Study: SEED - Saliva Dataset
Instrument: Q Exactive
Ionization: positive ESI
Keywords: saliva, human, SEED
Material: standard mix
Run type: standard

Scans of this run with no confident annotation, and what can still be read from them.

{"title": "S1", "chargeState": "1+", "precursorMz": 191.1066, "rtSeconds": 107, "mz_values": [58.0656,84.9600,91.0543,105.0699,107.0491,119.0857,133.1012,135.0441,147.0801,147.1167,175.0390,175.0747,175.1128,188.9245], "intensity_values": [28,14,3,8,2,7,4,100,8,2,7,6,3,8], "assignment": ["","","","C8H9+","","C9H11+","C10H13+","C8H7O2+","C10H11O+","","","C11H11O2+","",""]}
Annotation: Best ion formula, uncertain: C12H15O2+. Estimated probability 0.83.

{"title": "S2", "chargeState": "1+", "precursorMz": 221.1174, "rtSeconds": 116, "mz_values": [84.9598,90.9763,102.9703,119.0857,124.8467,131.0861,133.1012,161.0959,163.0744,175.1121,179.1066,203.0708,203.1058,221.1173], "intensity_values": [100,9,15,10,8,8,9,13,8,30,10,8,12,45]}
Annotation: Best ion formula, uncertain: C13H17O3+. This ion alone may not settle the call.

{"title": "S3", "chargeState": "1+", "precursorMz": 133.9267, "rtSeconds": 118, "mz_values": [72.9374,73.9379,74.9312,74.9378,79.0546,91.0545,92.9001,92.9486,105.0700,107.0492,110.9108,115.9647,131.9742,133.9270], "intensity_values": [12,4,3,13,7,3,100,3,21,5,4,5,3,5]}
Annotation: Reads as inorganic or metal-containing ion. Estimated probability 0.80.

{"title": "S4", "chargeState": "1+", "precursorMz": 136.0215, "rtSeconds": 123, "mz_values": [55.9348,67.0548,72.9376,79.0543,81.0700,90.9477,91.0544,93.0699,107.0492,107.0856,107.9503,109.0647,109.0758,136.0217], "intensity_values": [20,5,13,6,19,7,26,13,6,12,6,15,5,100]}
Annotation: Unknown.

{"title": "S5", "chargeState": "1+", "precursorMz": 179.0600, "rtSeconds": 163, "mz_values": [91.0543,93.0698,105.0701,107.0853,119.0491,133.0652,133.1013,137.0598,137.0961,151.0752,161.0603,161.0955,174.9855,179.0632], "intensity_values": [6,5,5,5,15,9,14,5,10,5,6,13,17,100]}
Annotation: Unassigned.

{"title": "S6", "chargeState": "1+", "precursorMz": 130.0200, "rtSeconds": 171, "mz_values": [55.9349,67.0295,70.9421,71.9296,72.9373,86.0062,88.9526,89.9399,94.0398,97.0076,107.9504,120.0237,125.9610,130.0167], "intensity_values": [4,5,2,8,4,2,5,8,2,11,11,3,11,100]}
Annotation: Low-mass fragments fit 67.0295 C3H3N2+.

{"title": "S7", "chargeState": "1+", "precursorMz": 271.0318, "rtSeconds": 179, "mz_values": [84.9599,108.0443,137.1738,148.0123,152.9689,156.0113,163.1100,164.1085,192.9109,210.9207,248.9010], "intensity_values": [10,33,5,5,6,100,6,8,9,7,8], "assignment": ["","C6H6NO+","","","","C6H6NO2S+ from *S(=O)(=O)c1ccc(N)cc1","","","","",""]}
Annotation: Likely sulfamethizole, Cc1nnc(NS(=O)(=O)c2ccc(N)cc2)s1 (C9H10N4O2S2, [M+H]+). Estimated probability 0.76.
Ranked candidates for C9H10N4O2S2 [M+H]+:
  sulfamethizole, Cc1nnc(NS(=O)(=O)c2ccc(N)cc2)s1 (76%)
  Cc1nsc(NS(=O)(=O)c2ccc(N)cc2)n1 (7%)
  other (17%)

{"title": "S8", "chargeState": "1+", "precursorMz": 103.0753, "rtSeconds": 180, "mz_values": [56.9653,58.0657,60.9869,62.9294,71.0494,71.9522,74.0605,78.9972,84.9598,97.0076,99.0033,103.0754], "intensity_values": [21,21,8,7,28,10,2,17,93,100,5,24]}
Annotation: Ion formula C5H11O2+; adduct and structure open. Much of the strong signal is not assigned to this ion.

{"title": "S9", "chargeState": "1+", "precursorMz": 285.0200, "rtSeconds": 199, "mz_values": [68.0498,86.9571,108.0444,128.1658,156.0113,161.1170,175.1636], "intensity_values": [10,6,50,6,100,6,7], "assignment": ["C4H6N+","","C6H6NO+","","C6H6NO2S+","",""]}
Annotation: Tentatively Sulfaclozine, Nc1ccc(S(=O)(=O)Nc2cncc(Cl)n2)cc1 (C10H9ClN4O2S, [M+H]+). Estimated probability 0.61.
Ranked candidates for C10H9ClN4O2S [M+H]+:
  Sulfaclozine, Nc1ccc(S(=O)(=O)Nc2cncc(Cl)n2)cc1 (61%)
  Sulfachloropyridazine, Nc1ccc(S(=O)(=O)Nc2ccc(Cl)nn2)cc1 (33%)
  other (6%)

{"title": "S10", "chargeState": "1+", "precursorMz": 313.0500, "rtSeconds": 209, "mz_values": [124.0870,129.9641,142.0054,189.9721,197.8716,204.0437,313.0523], "intensity_values": [33,5,27,8,5,100,68], "assignment": ["C6H10N3+","","C6H5ClNO+","C6H5ClNO2S+","","C11H9ClN2+•","C12H14ClN4O2S+ (precursor)"]}
Annotation: Tentatively Cc1cc(C)nc(NS(=O)(=O)c2ccc(N)c(Cl)c2)n1 (C12H13ClN4O2S, [M+H]+). Class: Benzene and substituted derivatives. Estimated probability 0.53.
Ranked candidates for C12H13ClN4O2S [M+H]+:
  Cc1cc(C)nc(NS(=O)(=O)c2ccc(N)c(Cl)c2)n1 (53%)
  Cc1cc(C)nc(NS(=O)(=O)c2ccc(N)cc2Cl)n1 (16%)
  Cc1cc(C)nc(NS(=O)(=O)c2ccc(NCl)cc2)n1 (4%)
  other (27%)

{"title": "S11", "chargeState": "1+", "precursorMz": 135.0440, "rtSeconds": 239, "mz_values": [79.0544,91.0541,91.9118,93.0699,94.0653,97.0078,105.0700,107.0492,107.0857,109.0761,135.0441], "intensity_values": [52,50,10,29,10,10,7,45,56,17,100], "assignment": ["C6H7+","C7H7+","","","","","","C7H7O+","","","C8H7O2+ (precursor)"]}
Annotation: Ion formula C8H7O2+; adduct and structure open. Estimated probability 1.00.

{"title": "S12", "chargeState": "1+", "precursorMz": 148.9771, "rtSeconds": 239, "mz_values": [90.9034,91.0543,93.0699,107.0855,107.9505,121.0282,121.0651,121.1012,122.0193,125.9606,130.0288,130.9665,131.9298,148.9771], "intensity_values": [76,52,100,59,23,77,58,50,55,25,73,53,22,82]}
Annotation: Neutral losses: H2O to 130.9665.

{"title": "S13", "chargeState": "1+", "precursorMz": 179.1067, "rtSeconds": 244, "mz_values": [97.9916,105.0700,119.0493,119.0862,133.0651,133.1011,134.0119,137.0599,137.0961,155.9750,156.9697,161.0962,174.9849,179.1060], "intensity_values": [20,45,43,16,41,49,17,16,22,22,22,47,56,100], "assignment": ["","C8H9+","C8H7O+","C9H11+","C9H9O+","C10H13+","","C8H9O2+","C9H13O+","","","C11H13O+","","C11H15O2+ (precursor)"]}
Annotation: Ion C11H15O2+, likely [M+H]+ of C11H14O2; structure open. Estimated probability 0.75.

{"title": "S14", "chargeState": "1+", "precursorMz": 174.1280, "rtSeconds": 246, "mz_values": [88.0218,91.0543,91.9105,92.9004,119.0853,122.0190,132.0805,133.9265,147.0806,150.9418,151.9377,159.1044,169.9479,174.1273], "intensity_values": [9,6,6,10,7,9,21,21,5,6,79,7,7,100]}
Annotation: Best ion formula, uncertain: C12H16N+.

{"title": "S15", "chargeState": "1+", "precursorMz": 272.0914, "rtSeconds": 252, "mz_values": [84.9600,91.9105,172.1123,174.9000,188.1070,192.9112,200.1070,204.1014,220.9075,228.1023,244.0967,248.9012,266.9103,272.0918], "intensity_values": [11,6,21,11,11,25,67,7,9,66,10,20,10,100], "assignment": ["","","C12H14N+","","C12H14NO+","","C13H14NO+","","","C14H14NO2+","C14H14NO3+","","","C15H14NO4+ (precursor)"]}
Annotation: Best ion formula, uncertain: C15H14NO4+. Estimated probability 0.77.
